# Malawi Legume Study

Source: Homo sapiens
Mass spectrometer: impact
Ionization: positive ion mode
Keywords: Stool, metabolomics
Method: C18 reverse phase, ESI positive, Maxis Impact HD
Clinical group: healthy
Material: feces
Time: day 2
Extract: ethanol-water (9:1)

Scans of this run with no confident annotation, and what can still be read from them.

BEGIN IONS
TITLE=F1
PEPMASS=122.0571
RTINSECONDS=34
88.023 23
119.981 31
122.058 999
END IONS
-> Tentative composition C5H9NNaO+. Another ion of the same compound would help confirm this.

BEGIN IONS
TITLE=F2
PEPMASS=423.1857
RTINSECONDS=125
116.069 65
120.082 65 C8H10N+
147.043 93
171.075 83 C5H12N2NaO3+
179.116 73 C8H16N2NaO+
182.081 63 C9H12NO3+
213.011 65 C5H6N2NaO6+
298.011 75
298.930 78
310.106 158
311.107 115
315.149 83 C16H19N4O3+ loss of CH9NaO4
331.211 70
364.028 70
376.016 83
379.055 68
381.844 65
423.182 999 precursor
END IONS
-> Tentative composition C17H28N4NaO7+. Another ion of the same compound would help confirm this. (p = 0.78)

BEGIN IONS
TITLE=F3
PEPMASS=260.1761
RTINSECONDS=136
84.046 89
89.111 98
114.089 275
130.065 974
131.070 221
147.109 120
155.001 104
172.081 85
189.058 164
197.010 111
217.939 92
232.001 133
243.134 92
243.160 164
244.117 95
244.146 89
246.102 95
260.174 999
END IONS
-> Tentative composition C15H22N3O+. This scan alone may not settle the call.

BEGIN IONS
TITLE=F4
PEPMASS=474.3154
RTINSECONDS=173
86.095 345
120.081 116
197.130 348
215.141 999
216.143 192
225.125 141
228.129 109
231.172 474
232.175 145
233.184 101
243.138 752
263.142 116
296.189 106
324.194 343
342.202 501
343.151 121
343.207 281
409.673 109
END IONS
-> Low-mass fragments fit 120.081 C8H10N+, 86.095 C5H12N+.

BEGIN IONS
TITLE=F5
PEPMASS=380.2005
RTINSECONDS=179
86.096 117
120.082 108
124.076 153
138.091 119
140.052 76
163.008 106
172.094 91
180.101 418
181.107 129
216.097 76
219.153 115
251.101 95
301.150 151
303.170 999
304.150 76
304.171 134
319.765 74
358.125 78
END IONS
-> Low-mass fragments fit 120.082 C8H10N+, 86.096 C5H12N+. Tentative formulas, best first: C19H30N3O3S+ (score 0.08, explains 85%).

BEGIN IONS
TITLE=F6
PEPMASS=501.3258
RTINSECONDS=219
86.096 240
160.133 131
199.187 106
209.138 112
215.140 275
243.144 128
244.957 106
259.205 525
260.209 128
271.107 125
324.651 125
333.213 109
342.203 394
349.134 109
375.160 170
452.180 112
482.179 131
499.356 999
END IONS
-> Low-mass fragments fit 86.096 C5H12N+.

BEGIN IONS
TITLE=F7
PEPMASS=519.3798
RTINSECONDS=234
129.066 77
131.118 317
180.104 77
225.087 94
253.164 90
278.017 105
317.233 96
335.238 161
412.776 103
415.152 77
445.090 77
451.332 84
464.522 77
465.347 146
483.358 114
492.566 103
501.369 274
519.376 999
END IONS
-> Tentative composition C30H51N2O5+.

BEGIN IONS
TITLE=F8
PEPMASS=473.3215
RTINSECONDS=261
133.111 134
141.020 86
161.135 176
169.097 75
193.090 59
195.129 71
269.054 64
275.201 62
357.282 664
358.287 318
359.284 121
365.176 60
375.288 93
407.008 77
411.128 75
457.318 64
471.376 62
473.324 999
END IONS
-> Tentative formulas, best first: C28H45N2O2S+ (score 0.09, explains 68%).

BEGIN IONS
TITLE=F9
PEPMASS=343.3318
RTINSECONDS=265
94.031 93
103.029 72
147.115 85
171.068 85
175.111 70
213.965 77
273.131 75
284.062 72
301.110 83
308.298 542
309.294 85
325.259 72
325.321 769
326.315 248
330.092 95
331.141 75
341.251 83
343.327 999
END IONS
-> Mass differences fit H2O to 325.321.

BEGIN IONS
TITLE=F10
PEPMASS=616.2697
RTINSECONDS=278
154.936 171
195.961 165
202.085 350 C12H12NO2+
289.946 307
313.153 478 C18H21N2O3+
325.153 339 C19H21N2O3+
395.228 211
396.240 209
413.237 819
414.236 330
431.252 313
449.259 223 C31H33N2O+ loss of C3H5NO7
493.198 819
511.206 999 C27H31N2O8+ loss of C7H7N
512.200 243
529.216 350
530.221 153
552.229 243
END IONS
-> Tentative composition C34H38N3O8+. Another ion of the same compound would help confirm this. (p = 0.58)

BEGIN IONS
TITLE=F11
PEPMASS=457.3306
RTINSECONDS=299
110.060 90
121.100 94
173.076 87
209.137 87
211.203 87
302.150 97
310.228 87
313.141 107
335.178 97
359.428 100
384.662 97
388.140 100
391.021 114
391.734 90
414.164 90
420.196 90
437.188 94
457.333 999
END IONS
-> Tentative composition C27H46NaO4+. Another ion of the same compound would help confirm this.

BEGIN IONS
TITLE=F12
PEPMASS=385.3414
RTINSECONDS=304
114.090 182 C6H12NO+
131.117 400 C6H15N2O+
139.012 54
166.090 67
236.049 51
268.926 51
303.063 52
308.015 49
308.299 64
331.137 69
336.326 49
353.203 49
365.320 54
367.213 69
367.334 999 C22H43N2O2+ loss of H2O
368.324 91
368.347 94
383.261 58
END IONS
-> C22H45N2O3+; most likely C22H44N2O3 as [M+H]+. No structure assigned. (p = 0.74).
Chance of each structure for C22H44N2O3 [M+H]+: CCCCCCCCCCCCCC(O)CC(=O)NCCCCNC(C)=O (in silico) (11%); not listed (89%)

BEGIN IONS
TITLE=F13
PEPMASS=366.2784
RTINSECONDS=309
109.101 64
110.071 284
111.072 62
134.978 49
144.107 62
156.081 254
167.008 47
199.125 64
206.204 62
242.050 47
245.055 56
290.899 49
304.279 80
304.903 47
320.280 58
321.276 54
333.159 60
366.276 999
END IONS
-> [M+H]+ of C20H35N3O3; a weak lead is C14:0 N-Acyl Histidine, CCCCCCCCCCCCCC(=O)NC(Cc1cnc[nH]1)C(=O)O or something close to it.

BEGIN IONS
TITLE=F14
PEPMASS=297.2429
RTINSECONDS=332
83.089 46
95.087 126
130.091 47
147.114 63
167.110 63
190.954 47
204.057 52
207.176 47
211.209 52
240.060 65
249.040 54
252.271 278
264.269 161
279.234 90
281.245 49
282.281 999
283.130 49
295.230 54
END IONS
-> Tentative composition C18H33O3+. Much of the strong signal is not assigned to this ion.

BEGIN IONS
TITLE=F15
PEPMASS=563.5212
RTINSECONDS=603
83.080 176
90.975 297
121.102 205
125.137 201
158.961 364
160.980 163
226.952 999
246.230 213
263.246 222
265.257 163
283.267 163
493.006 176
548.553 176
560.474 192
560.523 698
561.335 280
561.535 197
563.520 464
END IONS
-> Low-mass fragments fit 121.102 C9H13+.
